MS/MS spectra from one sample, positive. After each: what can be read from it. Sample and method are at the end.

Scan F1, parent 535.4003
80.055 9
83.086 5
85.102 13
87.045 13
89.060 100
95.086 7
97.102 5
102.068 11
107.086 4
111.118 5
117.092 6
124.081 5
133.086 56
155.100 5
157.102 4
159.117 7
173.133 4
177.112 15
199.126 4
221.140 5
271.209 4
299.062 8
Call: Fragments with one fitting formula: 159.117 C12H15+, 133.086 C6H13O3+, 117.092 C6H13O2+, 89.060 C4H9O2+, 87.045 C4H7O2+, 85.102 C6H13+. Possible markers: 133.086 (polyethylene glycol unit), 89.060 (polyethylene glycol unit). Formula: undetermined. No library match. Elutes at 11.6 min.

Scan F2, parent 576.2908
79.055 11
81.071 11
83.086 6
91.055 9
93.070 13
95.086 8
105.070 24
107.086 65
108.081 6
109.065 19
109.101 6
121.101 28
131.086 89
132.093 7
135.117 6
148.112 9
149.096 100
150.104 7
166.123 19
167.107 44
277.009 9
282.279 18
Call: Fragments with one fitting formula: 166.123 C10H16NO+, 149.096 C10H13O+, 131.086 C10H11+, 109.101 C8H13+, 109.065 C7H9O+, 108.081 C7H10N+, 107.086 C8H11+, 105.070 C8H9+, 95.086 C7H11+, 93.070 C7H9+, 91.055 C7H7+, 83.086 C6H11+, 81.071 C6H9+, 79.055 C6H7+. Formula: undetermined. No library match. Elutes at 11.7 min.

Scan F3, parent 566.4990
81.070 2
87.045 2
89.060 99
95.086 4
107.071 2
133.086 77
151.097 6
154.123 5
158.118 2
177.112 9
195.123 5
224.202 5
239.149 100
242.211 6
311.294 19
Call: Fragments with one fitting formula: 151.097 C6H15O4+, 133.086 C6H13O3+, 89.060 C4H9O2+. Possible markers: 133.086 (polyethylene glycol unit), 89.060 (polyethylene glycol unit). Formula: undetermined. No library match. Elutes at 11.7 min.

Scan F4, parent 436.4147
81.071 11 C6H9+
89.060 2
91.055 3
93.070 3
95.086 20 C7H11+
97.102 2
109.102 21 C8H13+
111.117 3
112.112 4
119.086 4 C9H11+
136.112 3
137.096 6 C9H13O+
140.107 3
154.123 100 C9H16NO+
154.159 8 C10H20N+
155.126 4
171.149 3
172.133 92 C9H18NO2+
172.170 78 C10H22NO+
418.366 3
436.412 5 precursor
Call: Ion formula probably C28H54NO2+. Elutes at 11.8 min.

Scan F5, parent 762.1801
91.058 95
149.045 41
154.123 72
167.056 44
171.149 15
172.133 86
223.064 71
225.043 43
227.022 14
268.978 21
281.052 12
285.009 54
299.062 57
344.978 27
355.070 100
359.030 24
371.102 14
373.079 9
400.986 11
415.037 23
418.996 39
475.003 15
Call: Fragments with one fitting formula: 172.133 C9H18NO2+, 154.123 C9H16NO+, 149.045 C5H9O5+. Formula: undetermined. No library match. Elutes at 11.9 min.

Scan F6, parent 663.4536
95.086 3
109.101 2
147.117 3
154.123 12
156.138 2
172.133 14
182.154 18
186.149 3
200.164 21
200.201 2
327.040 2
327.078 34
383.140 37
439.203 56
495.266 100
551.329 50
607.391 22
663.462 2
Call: Fragments with one fitting formula: 172.133 C9H18NO2+, 154.123 C9H16NO+. Formula: undetermined. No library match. Elutes at 11.9 min.

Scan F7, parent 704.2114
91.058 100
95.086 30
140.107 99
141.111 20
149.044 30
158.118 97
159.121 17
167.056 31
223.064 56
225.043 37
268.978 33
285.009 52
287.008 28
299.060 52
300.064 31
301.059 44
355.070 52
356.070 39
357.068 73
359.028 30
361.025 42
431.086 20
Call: Fragments with one fitting formula: 158.118 C8H16NO2+, 140.107 C8H14NO+, 95.086 C7H11+. Formula: undetermined. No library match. Elutes at 11.9 min.

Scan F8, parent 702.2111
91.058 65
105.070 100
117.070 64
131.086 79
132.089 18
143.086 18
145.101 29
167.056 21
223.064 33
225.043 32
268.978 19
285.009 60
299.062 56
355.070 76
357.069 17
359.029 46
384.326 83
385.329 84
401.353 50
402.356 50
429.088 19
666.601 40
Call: Fragments with one fitting formula: 145.101 C11H13+, 143.086 C11H11+, 131.086 C10H11+, 117.070 C9H9+, 105.070 C8H9+. Formula: undetermined. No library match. Elutes at 12.0 min.

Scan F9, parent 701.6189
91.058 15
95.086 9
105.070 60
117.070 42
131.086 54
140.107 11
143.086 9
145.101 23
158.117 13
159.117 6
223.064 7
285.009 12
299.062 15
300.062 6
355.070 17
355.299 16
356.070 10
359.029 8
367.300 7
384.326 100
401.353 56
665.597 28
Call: Ion formula probably C44H81N2O4+. Elutes at 12.0 min.

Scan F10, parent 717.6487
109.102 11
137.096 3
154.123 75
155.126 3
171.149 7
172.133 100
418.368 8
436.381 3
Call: Fragments with one fitting formula: 172.133 C9H18NO2+, 171.149 C9H19N2O+, 154.123 C9H16NO+, 109.102 C8H13+. Ranked ion formulas (unconfirmed): C45H85N2O4+ (score 0.17, explains 89%). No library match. Elutes at 12.0 min.

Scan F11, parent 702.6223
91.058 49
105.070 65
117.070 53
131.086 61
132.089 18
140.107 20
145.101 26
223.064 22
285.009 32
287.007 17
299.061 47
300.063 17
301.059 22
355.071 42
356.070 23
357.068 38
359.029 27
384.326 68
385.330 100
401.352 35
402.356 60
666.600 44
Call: Fragments with one fitting formula: 145.101 C11H13+, 131.086 C10H11+, 117.070 C9H9+, 105.070 C8H9+. Formula: undetermined. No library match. Elutes at 12.0 min.

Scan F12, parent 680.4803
93.071 3
109.102 2
154.123 3
199.169 3
227.201 4
327.078 19 C18H16O4P+
383.141 33 C22H24O4P+
439.203 55
495.266 100
551.329 67 C34H48O4P+
551.415 3
607.391 60 C38H56O4P+
663.454 26 C42H64O4P+
Call: Composition C42H67NO4P+; not identified further. Likely class: Organic phosphoric acids and derivatives. Elutes at 12.0 min.

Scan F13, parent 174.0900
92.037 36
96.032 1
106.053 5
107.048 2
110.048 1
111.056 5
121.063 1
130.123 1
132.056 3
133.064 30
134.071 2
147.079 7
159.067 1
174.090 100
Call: Precursor loses HCN to 147.079. Fragments with one fitting formula: 134.071 C7H8N3+, 132.056 C7H6N3+. Formula: undetermined. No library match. Elutes at 12.1 min.

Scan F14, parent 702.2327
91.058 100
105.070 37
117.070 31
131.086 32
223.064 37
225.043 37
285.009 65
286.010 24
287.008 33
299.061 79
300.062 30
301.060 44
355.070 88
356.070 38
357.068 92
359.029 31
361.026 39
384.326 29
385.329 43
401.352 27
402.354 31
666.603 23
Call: Fragments with one fitting formula: 131.086 C10H11+, 117.070 C9H9+, 105.070 C8H9+. Formula: undetermined. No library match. Elutes at 12.1 min.

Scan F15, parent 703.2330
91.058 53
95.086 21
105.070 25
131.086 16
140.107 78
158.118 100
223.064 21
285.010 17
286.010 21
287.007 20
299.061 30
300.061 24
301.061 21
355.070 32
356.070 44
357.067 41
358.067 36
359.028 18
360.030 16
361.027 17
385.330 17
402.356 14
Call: Fragments with one fitting formula: 158.118 C8H16NO2+, 140.107 C8H14NO+, 131.086 C10H11+, 105.070 C8H9+, 95.086 C7H11+. Formula: undetermined. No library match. Elutes at 12.2 min.

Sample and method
Source given for the study: environmental samples
Instrument: Q Exactive
Preparation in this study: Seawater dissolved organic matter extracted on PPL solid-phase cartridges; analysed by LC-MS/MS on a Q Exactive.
Setting: coastal survey (MBHUI)
Material: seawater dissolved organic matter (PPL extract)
Extract: PPL solid phase extraction
Study: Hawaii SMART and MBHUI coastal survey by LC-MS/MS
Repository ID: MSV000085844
